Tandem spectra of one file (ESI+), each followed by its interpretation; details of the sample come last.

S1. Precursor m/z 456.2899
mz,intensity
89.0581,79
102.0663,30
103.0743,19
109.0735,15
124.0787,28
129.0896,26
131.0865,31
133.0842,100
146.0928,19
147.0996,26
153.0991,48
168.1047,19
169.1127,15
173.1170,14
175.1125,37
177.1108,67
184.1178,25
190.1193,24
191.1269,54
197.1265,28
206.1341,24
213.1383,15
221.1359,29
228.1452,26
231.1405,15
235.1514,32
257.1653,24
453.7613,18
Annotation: Fragments with one fitting formula: 89.0581 C4H9O2+. No formula scored well. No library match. Observed at 3.9 min.

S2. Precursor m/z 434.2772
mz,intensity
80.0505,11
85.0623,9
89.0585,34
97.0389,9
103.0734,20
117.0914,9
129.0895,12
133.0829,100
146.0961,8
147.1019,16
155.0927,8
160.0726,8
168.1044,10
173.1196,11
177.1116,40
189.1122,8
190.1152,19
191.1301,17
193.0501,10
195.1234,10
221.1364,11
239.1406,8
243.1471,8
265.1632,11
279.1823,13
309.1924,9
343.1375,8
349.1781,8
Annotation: Fragments with one fitting formula: 89.0585 C4H9O2+, 80.0505 C5H6N+. No formula scored well. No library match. Observed at 3.9 min.

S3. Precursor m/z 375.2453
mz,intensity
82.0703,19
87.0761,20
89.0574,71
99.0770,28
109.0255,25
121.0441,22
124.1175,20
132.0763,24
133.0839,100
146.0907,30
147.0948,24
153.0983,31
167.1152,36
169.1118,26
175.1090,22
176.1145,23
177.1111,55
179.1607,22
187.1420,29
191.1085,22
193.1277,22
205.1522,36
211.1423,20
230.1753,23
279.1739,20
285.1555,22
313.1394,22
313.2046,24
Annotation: Best ion formula, uncertain: C18H35N2O6+. A better scan would help confirm this. Observed at 3.9 min.

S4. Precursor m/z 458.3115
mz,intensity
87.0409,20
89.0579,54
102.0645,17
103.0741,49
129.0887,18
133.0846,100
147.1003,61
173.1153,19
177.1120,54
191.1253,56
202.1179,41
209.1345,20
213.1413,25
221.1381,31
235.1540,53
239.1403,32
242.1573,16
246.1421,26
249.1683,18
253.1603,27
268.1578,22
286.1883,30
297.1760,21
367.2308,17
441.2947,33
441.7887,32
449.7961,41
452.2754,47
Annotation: Fragments with one fitting formula: 89.0579 C4H9O2+. No formula scored well. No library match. Observed at 4.0 min.

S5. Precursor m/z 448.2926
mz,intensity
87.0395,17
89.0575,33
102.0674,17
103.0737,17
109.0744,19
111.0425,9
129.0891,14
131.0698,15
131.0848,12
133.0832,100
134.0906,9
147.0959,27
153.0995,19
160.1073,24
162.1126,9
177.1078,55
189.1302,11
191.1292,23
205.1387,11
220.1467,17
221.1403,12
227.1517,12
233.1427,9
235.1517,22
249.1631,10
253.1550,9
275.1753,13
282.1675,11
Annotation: No formula scored well. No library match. Observed at 4.1 min.

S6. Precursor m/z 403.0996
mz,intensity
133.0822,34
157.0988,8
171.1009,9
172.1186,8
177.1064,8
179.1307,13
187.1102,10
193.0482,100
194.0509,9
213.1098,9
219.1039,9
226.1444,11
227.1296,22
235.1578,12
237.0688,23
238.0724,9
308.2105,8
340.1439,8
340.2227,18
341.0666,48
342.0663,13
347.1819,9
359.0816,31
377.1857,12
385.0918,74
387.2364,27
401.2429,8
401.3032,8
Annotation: [M+H]+ of C20H18O9; best candidate, uncertain: O=C(O)c1ccc(C(=O)OCCOC(=O)c2ccc(C(=O)OCCO)cc2)cc1. Class: Benzene and substituted derivatives. A better scan would help confirm this. Observed at 4.2 min.
Peak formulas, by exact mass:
187.1102: C13H15O+
193.0482: C10H9O4+
219.1039: C13H15O3+ (C7H4O6 lost)
341.0666: C18H13O7+ (C2H6O2 lost)
385.0918: C20H17O8+ (H2O lost)
Candidates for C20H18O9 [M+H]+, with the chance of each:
O=C(O)c1ccc(C(=O)OCCOC(=O)c2ccc(C(=O)OCCO)cc2)cc1 (52%)
O=C(O)c1ccc(C(=O)OCCOCCOC(=O)c2ccc(C(=O)O)cc2)cc1 (3%)
other (45%)

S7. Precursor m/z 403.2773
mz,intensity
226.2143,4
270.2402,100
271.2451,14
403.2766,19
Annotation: Best ion formula, uncertain: C20H39N2O6+. Observed at 4.5 min.
Peak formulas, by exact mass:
270.2402: C16H32NO2+ (C4H7NO4 lost)
403.2766: C20H39N2O6+ precursor
Candidates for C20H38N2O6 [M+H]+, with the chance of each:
CCCCCCCCCCCC(=O)N(CCO)CCN(CC(=O)O)CC(=O)O (43%)
other (57%)

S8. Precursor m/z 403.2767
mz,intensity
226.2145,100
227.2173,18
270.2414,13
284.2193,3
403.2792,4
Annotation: Likely formula C20H38N2O6 ([M+H]+, ion C20H39N2O6+). A better scan would help confirm this. Observed at 4.5 min.
Peak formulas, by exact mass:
226.2145: C14H28NO+ (C6H11NO5 lost)
270.2414: C16H32NO2+ (C4H7NO4 lost)
403.2792: C20H39N2O6+ precursor
Candidates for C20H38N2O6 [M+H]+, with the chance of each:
CCCCCCCCCCCC(=O)N(CCO)CCN(CC(=O)O)CC(=O)O (21%)
CCCCCCCCCCCC(=O)NCCN(CCOCC(=O)O)CC(=O)O (5%)
other (74%)

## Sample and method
Organism: Homo sapiens
MS platform: maXis
Preparation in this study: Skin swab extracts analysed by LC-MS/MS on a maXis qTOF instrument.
Material: skin swab extract
Study: skin swabs
Keywords: skin swabs, lesions
